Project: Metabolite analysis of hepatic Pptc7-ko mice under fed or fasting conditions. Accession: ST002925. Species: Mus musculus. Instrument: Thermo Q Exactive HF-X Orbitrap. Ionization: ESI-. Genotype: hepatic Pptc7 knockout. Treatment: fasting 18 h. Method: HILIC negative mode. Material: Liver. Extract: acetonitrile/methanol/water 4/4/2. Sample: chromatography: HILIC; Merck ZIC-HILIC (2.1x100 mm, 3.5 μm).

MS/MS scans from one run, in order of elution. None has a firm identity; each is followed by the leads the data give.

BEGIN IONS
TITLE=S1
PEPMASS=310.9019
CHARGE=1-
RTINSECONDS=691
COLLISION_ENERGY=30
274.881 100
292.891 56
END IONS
Likely inorganic or metal-containing ion. This scan alone may not settle the call. (p = 0.78)

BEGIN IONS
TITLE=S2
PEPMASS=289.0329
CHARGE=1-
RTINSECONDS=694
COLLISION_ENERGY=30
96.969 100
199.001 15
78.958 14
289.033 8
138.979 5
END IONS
[M-H]- of C7H15O10P; best candidate, uncertain: Sedoheptulose 7-phosphate, O=C(CO)C(O)C(O)C(O)C(O)COP(=O)(O)O. Class: Organooxygen compounds. (p = 0.55).
Ranked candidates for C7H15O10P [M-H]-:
  Sedoheptulose 7-phosphate, O=C(CO)C(O)C(O)C(O)C(O)COP(=O)(O)O 0.55
  O=P(O)(O)OCC1OC(O)(CO)C(O)C(O)C1O 0.05
  something else 0.40
Peak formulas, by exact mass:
  289.033 = C7H14O10P- precursor
  199.001 = C4H8O7P- (loss of C3H6O3)
  138.979 = C2H4O5P-
  96.969 = H2O4P-
  78.958 = O3P-

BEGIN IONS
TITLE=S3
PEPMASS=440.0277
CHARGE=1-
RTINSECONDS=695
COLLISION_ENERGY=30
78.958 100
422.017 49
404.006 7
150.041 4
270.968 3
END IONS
No confident match or formula.

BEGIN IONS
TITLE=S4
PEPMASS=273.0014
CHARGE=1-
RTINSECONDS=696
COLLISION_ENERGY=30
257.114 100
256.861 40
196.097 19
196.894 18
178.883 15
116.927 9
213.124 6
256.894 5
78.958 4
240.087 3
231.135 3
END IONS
Composition C6H10O10P-; not identified further. This scan alone may not settle the call. Some main peaks are unassigned, so the spectrum may be mixed.

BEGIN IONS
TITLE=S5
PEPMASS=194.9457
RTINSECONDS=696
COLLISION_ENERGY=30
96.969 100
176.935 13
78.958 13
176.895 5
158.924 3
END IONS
Likely inorganic or metal-containing ion. (p = 0.80)

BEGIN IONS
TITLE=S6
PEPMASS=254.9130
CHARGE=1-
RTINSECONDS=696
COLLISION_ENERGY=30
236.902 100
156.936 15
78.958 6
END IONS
Likely inorganic or metal-containing ion. (p = 0.80)

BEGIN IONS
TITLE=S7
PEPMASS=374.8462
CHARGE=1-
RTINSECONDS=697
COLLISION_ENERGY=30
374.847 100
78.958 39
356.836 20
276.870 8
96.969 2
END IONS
Likely inorganic or metal-containing ion. (p = 0.80)

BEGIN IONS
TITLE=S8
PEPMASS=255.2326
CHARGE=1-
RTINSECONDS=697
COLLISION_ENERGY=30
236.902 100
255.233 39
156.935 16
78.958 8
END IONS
Composition C16H31O2-; not identified further. Some main peaks are unassigned, so the spectrum may be mixed. The spectrum may be mixed.

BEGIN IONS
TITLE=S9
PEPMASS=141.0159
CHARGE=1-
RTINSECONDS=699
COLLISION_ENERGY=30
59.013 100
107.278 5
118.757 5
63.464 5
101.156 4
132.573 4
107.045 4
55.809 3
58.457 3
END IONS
Composition CH5N2O6-; not identified further. May be an in-source fragment. Some main peaks are unassigned, so the spectrum may be mixed.

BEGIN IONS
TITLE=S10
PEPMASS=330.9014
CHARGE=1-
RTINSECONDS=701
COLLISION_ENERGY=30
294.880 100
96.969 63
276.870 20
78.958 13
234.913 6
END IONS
Likely inorganic or metal-containing ion. (p = 0.80)

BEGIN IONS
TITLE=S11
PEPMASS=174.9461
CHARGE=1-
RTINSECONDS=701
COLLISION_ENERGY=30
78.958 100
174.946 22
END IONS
Likely inorganic or metal-containing ion. (p = 0.80)

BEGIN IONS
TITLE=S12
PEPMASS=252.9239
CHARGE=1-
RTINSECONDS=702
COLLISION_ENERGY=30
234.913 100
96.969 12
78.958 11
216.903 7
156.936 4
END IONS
Likely inorganic or metal-containing ion. (p = 0.80)

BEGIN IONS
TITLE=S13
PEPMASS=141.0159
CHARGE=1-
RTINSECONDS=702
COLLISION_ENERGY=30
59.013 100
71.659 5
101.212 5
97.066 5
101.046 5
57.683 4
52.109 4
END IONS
Composition CH5N2O6-; not identified further. May be an in-source fragment. Some main peaks are unassigned, so the spectrum may be mixed.

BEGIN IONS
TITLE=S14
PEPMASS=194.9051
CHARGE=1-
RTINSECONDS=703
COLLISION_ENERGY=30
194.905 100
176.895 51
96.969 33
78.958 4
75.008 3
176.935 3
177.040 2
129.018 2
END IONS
Likely inorganic or metal-containing ion. (p = 0.80)

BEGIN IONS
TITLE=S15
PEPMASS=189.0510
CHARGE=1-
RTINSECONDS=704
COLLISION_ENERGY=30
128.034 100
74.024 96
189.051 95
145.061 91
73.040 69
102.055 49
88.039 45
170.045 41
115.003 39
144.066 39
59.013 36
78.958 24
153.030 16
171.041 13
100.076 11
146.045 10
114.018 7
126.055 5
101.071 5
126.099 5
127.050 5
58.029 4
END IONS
Tentatively Glycyl-dl-aspartic acid, NCC(=O)NC(CC(=O)O)C(=O)O or a related isomer (C6H10N2O5, [M-H]-). Class: Carboxylic acids and derivatives. (p = 0.57).
Ranked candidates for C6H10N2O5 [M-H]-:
  Glycyl-dl-aspartic acid, NCC(=O)NC(CC(=O)O)C(=O)O 0.57
  4-amino-2-[(2-hydroxyacetyl)amino]-4-oxobutanoic acid, NC(=O)CC(NC(=O)CO)C(=O)O 0.04
  2-amino-4-(2-aminoacetyl)oxy-4-oxobutanoic acid, NCC(=O)OC(=O)CC(N)C(=O)O 0.04
  something else 0.35
Peak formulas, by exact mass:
  189.051 = C6H9N2O5- precursor
  171.041 = C6H7N2O4- (loss of H2O)
  153.030 = C6H5N2O3- (loss of 2 H2O)
  146.045 = C5H8NO4- (loss of HNCO)
  145.061 = C5H9N2O3- (loss of CO2)
  128.034 = C5H6NO3- (loss of CH3NO2)
  127.050 = C5H7N2O2- (loss of CH2O3)
  115.003 = C4H3O4- (loss of C2H6N2O)
  114.018 = C4H4NO3- (loss of C2H5NO2)
  102.055 = C4H8NO2- (loss of C2HNO3)
  101.071 = C4H9N2O- (loss of C2O4)
  88.039 = C3H6NO2-
  74.024 = C2H4NO2-
  73.040 = C2H5N2O-
  59.013 = C2H3O2-
  58.029 = C2H4NO-

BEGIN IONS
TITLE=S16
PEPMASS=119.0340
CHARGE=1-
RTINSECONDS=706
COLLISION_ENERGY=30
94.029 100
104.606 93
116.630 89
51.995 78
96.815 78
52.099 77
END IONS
Ion formula probably C4H7O4-. Another ion of the same compound would help confirm this. Some main peaks are unassigned, so the spectrum may be mixed.

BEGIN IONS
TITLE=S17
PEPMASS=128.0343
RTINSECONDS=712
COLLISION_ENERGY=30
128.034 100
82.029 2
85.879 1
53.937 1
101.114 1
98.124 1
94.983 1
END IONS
Ion formula probably C5H6NO3-. This scan alone may not settle the call.

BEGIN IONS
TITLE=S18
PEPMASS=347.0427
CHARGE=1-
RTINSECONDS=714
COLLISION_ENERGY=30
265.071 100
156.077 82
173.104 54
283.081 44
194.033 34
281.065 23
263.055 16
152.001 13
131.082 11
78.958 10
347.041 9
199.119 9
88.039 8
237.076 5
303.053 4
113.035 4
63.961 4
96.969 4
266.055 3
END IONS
Likely inorganic or metal-containing ion. This scan alone may not settle the call. (p = 0.78)

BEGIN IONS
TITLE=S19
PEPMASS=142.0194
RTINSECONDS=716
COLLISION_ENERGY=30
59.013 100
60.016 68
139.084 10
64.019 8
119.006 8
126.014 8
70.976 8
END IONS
No confident match or formula.

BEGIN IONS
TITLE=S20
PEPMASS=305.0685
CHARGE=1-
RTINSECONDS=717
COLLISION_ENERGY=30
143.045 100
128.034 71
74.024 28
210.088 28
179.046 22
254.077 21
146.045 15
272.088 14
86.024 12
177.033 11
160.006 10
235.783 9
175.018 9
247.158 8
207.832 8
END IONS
Unassigned.

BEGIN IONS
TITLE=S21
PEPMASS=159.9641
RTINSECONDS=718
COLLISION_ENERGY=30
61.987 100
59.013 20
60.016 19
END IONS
Reads as salt cluster ion (C2H3NO5K-). (p = 0.97)

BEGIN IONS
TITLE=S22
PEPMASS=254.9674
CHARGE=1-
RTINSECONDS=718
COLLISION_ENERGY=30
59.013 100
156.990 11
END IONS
Reads as salt cluster ion (C6H9O6K2-). (p = 0.97)
